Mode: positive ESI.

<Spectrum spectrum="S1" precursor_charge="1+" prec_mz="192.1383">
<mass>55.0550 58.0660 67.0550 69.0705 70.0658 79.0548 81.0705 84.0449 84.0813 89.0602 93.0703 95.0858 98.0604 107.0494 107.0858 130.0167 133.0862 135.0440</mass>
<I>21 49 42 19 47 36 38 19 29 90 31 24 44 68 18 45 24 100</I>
<ion>"C4H7+" "C3H8N+" "C5H7+" "C5H9+" "C4H8N+" "C6H7+" "C6H9+" "C4H6NO+" "C5H10N+" "" "C7H9+" "C7H11+" "C5H8NO+" "C7H7O+" "C8H11+" "" "" ""</ion>
</Spectrum>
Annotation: Best ion formula, uncertain: C12H18NO+. This spectrum alone may not be enough to confirm it. RT 157 s.

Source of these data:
Study organism: Water
Sample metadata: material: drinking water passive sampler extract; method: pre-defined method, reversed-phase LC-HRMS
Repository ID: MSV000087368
